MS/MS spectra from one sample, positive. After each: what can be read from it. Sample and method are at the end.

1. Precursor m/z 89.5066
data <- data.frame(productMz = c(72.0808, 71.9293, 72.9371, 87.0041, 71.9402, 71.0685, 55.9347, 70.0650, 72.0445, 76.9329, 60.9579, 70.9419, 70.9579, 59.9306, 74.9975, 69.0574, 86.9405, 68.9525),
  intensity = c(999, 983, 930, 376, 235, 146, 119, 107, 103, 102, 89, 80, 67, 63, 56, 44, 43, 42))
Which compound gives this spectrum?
Unknown. tR 19.1 min.

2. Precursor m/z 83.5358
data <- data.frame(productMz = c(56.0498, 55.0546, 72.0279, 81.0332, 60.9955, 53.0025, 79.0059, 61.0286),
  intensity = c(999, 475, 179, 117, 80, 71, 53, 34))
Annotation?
Unknown. tR 19.1 min.

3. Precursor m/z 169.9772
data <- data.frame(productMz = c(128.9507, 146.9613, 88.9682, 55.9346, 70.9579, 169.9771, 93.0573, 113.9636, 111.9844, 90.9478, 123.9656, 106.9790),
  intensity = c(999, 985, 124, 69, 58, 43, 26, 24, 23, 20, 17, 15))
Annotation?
Likely inorganic or metal-containing ion. Confidence 0.80. tR 19.0 min.

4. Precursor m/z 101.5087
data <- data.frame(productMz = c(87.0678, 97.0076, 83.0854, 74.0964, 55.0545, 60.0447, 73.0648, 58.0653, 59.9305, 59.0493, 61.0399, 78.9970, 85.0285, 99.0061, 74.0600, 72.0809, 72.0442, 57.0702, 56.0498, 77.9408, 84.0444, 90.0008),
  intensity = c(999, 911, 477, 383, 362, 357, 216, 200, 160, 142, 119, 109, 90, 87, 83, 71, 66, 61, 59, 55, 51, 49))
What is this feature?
No confident match or formula. tR 19.1 min.

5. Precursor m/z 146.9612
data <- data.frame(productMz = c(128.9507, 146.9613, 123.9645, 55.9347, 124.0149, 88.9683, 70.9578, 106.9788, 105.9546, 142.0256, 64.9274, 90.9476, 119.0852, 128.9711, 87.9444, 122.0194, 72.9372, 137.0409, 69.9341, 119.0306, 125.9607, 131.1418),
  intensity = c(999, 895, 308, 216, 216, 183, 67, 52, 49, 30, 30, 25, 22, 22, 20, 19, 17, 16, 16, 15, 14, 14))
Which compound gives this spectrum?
Likely inorganic or metal-containing ion. Confidence 0.80. tR 19.3 min.

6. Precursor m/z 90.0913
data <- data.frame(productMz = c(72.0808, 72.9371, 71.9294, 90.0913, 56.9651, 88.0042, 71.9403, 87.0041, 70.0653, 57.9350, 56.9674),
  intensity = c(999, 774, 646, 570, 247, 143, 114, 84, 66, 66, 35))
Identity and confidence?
Tentatively Dimethylethanolamine, CN(C)CCO (C4H11NO, [M+H]+). Some main peaks are unassigned, so the spectrum may be mixed. tR 19.2 min.

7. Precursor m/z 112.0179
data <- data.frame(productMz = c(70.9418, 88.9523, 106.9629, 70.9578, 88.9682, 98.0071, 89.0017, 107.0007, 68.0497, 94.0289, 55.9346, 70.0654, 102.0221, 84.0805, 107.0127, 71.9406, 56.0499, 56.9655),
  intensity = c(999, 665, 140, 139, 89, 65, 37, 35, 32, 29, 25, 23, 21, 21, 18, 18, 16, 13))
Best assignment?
Likely inorganic or metal-containing ion. Confidence 0.80. tR 19.1 min.

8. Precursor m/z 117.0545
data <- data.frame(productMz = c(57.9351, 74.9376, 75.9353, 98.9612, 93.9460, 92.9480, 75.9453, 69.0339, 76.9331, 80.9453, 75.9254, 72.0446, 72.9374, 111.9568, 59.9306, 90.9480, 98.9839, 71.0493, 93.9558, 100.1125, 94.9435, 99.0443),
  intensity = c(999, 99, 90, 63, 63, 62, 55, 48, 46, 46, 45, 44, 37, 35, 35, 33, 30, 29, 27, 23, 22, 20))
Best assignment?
C5H9O3+; most likely C5H8O3 as [M+H]+. No structure assigned. tR 19.1 min.

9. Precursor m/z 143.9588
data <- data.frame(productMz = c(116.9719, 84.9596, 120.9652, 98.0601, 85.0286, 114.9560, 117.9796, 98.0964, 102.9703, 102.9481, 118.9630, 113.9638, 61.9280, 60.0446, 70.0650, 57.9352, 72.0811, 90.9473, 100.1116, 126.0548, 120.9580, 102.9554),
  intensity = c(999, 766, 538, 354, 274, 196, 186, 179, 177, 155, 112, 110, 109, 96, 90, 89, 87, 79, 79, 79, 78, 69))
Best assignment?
Likely inorganic or metal-containing ion. Confidence 0.80. tR 19.0 min.

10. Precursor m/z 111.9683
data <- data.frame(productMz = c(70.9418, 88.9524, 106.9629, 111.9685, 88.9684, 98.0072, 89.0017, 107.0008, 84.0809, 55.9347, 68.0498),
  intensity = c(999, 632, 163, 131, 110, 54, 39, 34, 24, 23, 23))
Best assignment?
Likely inorganic or metal-containing ion. Confidence 0.80. tR 19.3 min.

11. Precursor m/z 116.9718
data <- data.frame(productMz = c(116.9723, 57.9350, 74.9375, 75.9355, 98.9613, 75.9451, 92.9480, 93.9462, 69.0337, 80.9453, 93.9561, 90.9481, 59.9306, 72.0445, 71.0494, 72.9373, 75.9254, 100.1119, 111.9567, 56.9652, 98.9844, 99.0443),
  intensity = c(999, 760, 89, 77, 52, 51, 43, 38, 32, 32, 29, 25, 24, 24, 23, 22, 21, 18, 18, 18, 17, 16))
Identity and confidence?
Likely inorganic or metal-containing ion. Confidence 0.80. tR 19.0 min.

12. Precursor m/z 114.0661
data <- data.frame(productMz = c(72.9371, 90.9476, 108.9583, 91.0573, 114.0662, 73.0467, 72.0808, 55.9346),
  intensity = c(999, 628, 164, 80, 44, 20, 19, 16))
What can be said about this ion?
Ion formula probably C4H8N3O+. The call may need more than this one scan. Some main peaks are unassigned, so the spectrum may be mixed. tR 19.3 min.

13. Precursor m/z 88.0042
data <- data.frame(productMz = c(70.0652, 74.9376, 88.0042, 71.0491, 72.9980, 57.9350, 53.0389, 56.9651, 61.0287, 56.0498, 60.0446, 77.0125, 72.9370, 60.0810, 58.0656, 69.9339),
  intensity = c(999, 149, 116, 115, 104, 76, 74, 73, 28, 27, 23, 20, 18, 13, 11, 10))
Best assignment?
Not annotated. tR 19.1 min.

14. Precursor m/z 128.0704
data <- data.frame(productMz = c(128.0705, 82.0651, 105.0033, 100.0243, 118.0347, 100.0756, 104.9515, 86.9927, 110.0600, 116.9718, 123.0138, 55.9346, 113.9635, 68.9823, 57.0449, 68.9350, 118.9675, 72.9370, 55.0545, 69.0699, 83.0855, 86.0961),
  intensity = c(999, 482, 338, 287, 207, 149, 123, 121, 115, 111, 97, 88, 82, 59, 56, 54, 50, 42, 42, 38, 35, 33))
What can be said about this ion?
Composition C6H10NO2+; not identified further. tR 19.2 min.

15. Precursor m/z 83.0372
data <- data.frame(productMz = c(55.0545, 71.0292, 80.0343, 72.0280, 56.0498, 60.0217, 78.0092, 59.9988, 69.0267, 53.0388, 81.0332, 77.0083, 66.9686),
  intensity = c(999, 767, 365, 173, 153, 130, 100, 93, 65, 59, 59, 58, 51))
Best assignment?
Fragments with one fitting formula: 53.0388 C4H5+. tR 19.2 min.

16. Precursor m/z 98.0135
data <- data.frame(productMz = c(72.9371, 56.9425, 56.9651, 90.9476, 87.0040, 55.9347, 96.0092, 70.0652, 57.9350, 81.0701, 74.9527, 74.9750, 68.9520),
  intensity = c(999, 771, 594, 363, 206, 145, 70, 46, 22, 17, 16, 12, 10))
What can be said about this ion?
Likely inorganic or metal-containing ion. Confidence 0.80. tR 19.0 min.

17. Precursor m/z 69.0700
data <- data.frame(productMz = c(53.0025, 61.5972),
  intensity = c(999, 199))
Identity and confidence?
Ion formula probably C5H9+. A better scan would help confirm this. tR 19.2 min.

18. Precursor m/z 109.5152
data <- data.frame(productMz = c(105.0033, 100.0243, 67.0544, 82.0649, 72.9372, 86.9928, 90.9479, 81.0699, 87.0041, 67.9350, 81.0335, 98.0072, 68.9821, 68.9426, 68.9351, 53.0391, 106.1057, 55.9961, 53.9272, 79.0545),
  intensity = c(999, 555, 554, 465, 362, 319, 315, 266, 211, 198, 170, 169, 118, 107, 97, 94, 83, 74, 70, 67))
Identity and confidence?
Not annotated. tR 19.3 min.

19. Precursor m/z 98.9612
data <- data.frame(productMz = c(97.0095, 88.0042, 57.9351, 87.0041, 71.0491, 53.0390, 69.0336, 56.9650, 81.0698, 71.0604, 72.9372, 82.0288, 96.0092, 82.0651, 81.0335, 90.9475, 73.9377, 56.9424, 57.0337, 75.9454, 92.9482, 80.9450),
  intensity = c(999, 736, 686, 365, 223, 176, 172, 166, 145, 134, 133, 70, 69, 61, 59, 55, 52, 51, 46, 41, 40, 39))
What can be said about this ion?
No confident match or formula. tR 19.2 min.

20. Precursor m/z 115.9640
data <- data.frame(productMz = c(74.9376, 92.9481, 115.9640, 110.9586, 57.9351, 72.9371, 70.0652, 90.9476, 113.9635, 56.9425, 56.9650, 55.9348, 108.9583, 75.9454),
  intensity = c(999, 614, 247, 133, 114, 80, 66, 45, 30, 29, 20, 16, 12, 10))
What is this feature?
Likely inorganic or metal-containing ion. Confidence 0.80. tR 19.2 min.

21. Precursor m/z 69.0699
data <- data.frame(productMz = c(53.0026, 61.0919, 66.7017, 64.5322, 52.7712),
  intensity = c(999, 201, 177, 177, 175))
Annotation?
Ion formula probably C5H9+. A better scan would help confirm this. tR 19.1 min.

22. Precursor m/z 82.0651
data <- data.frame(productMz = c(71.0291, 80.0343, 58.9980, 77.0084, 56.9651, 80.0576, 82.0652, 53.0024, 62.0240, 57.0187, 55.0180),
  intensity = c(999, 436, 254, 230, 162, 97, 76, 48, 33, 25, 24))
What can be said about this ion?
Composition C5H8N+; not identified further. Another ion of the same compound would help confirm this. Some main peaks are unassigned, so the spectrum may be mixed. tR 19.1 min.

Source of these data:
Source: Homo sapiens
Method: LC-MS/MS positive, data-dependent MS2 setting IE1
Material: plasma
Study: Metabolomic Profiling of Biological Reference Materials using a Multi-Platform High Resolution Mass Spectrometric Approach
